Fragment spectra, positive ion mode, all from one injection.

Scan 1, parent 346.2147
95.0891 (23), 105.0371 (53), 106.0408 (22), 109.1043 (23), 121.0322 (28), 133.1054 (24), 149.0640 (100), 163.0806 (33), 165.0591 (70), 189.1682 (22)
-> No formula scored well. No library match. tR 5.3 min.

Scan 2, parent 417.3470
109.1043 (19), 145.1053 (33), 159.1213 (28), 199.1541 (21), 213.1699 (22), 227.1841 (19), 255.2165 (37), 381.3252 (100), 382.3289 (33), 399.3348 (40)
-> Losses from the precursor: H2O to 399.3348, 2 H2O to 381.3252. No formula scored well. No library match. tR 5.4 min.

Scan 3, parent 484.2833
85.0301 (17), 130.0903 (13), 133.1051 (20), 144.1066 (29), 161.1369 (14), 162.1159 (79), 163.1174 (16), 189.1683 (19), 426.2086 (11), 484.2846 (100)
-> No formula scored well. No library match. tR 5.6 min.

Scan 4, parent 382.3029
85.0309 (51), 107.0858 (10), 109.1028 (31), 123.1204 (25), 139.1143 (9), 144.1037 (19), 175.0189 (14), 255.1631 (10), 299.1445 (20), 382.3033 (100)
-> Small ions: 107.0858 C8H11+. No formula scored well. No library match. tR 5.7 min.

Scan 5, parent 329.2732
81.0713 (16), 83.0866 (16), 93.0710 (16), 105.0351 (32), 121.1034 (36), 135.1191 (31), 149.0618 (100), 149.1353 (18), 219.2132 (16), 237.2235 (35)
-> Small ions: 83.0866 C6H11+. No formula scored well. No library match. tR 7.3 min.

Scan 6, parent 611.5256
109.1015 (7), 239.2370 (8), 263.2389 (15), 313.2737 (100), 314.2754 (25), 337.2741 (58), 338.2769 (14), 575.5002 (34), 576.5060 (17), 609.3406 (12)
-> Small ions: 109.1015 C8H13+. No formula scored well. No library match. tR 10.5 min.

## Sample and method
Source: Homo sapiens
Mass spectrometer: maXis
Preparation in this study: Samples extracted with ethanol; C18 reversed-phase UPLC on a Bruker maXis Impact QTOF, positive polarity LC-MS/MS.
Method: C18 RP-UPLC maXis Impact positive mode
Clinical group: healthy late preterm infant
Material: feces
